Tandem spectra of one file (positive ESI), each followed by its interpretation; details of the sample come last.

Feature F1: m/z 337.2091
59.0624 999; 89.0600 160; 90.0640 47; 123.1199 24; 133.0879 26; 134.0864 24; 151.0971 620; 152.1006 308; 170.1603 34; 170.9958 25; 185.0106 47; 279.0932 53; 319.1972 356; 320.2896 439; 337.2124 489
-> Precursor loses H2O to 319.1972. Small ions: 89.0600 C4H9O2+. Retention 1.9 min.

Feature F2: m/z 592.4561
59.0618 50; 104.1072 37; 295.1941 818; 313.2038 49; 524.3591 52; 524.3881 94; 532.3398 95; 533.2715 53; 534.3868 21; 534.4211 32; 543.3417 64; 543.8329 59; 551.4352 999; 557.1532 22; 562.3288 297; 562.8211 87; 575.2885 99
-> Formula candidates: C32H66NO6S+ 0.08. Retention 2.3 min.

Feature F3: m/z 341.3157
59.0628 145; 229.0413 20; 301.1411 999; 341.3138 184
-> Tentative composition C20H41N2O2+. Another ion of the same compound would help confirm this. Much of the strong signal is not assigned to this ion. Retention 3.1 min.

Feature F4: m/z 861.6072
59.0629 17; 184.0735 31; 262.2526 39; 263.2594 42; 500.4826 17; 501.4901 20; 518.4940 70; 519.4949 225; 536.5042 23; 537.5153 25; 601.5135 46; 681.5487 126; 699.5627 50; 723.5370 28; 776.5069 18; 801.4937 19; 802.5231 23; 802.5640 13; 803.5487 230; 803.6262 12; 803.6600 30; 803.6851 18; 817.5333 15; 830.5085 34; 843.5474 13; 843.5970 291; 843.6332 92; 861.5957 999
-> Tentative composition C46H86NO13+. The selected precursor is its M+1 isotope peak. Retention 5.4 min.

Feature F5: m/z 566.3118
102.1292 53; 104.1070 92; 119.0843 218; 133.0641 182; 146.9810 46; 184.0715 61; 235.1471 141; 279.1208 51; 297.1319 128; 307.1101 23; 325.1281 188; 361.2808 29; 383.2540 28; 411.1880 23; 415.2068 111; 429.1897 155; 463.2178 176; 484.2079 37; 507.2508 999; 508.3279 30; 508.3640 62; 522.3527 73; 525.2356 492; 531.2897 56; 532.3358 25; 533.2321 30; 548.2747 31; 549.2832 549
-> Precursor loses NH3 to 549.2832. Small ions: 104.1070 C5H14NO+. Retention 2.0 min.

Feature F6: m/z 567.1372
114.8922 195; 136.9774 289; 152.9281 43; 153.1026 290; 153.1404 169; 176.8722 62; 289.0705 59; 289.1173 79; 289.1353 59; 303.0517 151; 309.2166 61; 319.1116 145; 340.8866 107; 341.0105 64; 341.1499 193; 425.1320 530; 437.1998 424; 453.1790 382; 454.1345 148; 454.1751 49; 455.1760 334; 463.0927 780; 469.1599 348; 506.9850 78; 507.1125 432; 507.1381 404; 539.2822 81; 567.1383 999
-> Precursor loses H3PO4 to 469.1599. Small ions: 153.1026 C8H13N2O+. Retention 0.6 min.

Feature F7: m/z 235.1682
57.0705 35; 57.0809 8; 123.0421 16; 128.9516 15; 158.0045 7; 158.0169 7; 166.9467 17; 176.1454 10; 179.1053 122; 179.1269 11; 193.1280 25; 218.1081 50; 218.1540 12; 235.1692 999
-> Tentatively 3,5-Ditert-butyl-4-hydroxybenzaldehyde, CC(C)(C)c1cc(C=O)cc(C(C)(C)C)c1O or a related isomer (C15H22O2, [M+H]+). Confidence 0.53. Retention 3.8 min.
Peaks:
- m/z 57.0705 C4H9+ loss of C11H14O2
- m/z 179.1053 C11H15O2+ loss of C4H8
- m/z 235.1692 precursor
Possible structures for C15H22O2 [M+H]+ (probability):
- 3,5-Ditert-butyl-4-hydroxybenzaldehyde, CC(C)(C)c1cc(C=O)cc(C(C)(C)C)c1O (0.41)
- 3,5-Di-tert-butylsalicylaldehyde, CC(C)(C)c1cc(C=O)c(O)c(C(C)(C)C)c1 (0.06)
- none of these (0.53)

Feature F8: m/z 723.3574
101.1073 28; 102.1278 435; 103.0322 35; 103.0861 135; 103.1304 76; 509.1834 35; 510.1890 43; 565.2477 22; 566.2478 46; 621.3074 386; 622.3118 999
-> Small ions: 103.0861 C4H11N2O+, 102.1278 C6H16N+. Retention 4.9 min.

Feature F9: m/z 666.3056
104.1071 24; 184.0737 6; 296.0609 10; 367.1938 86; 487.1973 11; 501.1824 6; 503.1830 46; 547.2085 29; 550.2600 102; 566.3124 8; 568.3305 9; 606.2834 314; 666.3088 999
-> Precursor loses C2H4O2 to 606.2834. Small ions: 104.1071 C5H14NO+. Retention 1.2 min.

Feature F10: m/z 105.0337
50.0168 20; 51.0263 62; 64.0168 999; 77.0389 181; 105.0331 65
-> Ion formula C7H5O+; adduct and structure open. This scan alone may not settle the call. Much of the strong signal is not assigned to this ion. Retention 0.4 min.

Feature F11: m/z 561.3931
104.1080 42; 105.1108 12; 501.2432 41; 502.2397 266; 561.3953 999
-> Tentative composition C28H58NaO9+. Another ion of the same compound would help confirm this. Retention 1.7 min.

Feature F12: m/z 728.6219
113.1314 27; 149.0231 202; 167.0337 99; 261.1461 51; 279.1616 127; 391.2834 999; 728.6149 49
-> Formula candidates: C46H82NO5+ 0.09. Retention 4.6 min.

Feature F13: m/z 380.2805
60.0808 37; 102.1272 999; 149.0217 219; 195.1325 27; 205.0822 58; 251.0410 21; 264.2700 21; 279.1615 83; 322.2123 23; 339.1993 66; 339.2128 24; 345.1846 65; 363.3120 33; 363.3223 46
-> Small ions: 102.1272 C6H16N+. Formula candidates: C22H38NO4+ 0.19. Retention 3.2 min.

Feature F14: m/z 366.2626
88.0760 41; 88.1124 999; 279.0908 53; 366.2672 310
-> Tentative composition C21H36NO4+. Confidence 0.85. Retention 2.2 min.
Peaks:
- m/z 88.0760 C4H10NO+
- m/z 88.1124 C5H14N+
- m/z 366.2672 precursor

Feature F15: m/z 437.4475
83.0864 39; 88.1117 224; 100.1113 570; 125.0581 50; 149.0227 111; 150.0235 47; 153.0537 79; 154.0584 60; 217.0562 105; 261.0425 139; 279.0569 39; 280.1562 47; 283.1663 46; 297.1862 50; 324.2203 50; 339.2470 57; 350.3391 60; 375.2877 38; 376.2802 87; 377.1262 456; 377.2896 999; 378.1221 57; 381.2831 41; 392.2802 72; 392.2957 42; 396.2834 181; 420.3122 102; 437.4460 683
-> Small ions: 100.1113 C6H14N+, 88.1117 C5H14N+. Retention 4.5 min.

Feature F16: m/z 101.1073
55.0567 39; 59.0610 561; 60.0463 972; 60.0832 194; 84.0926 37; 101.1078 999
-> C5H13N2+; most likely C5H12N2 as [M+H]+. No structure assigned. Retention 3.9 min.

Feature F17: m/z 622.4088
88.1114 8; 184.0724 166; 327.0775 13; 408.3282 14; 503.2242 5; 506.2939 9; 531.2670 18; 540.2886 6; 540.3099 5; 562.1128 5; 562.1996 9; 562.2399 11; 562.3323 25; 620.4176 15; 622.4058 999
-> A weak lead: PC 23:1;O, C31H60NO9P, [M+H]+. Confidence 0.51. Retention 3.0 min.
Peaks:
- m/z 88.1114 C5H14N+
- m/z 184.0724 C5H15NO4P+
- m/z 408.3282 C28H42NO+
- m/z 622.4058 precursor

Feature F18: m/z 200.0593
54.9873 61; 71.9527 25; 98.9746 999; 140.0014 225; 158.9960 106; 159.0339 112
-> Reads as calcium adduct ion (CaC7H14NO3+). Confidence 0.58. Retention 5.2 min.

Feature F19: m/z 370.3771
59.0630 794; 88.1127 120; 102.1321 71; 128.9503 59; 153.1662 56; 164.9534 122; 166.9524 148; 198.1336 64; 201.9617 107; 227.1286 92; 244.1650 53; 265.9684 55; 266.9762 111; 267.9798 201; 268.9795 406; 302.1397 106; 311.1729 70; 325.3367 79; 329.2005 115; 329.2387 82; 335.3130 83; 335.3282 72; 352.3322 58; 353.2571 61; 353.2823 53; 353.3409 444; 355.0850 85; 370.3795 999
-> Small ions: 88.1127 C5H14N+. Retention 4.4 min.

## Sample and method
Organism or sample type: Mus musculus
Run details: strain: C57BL/6; time: 16 weeks of age; treatment: high-fat diet; material: plasma
Study: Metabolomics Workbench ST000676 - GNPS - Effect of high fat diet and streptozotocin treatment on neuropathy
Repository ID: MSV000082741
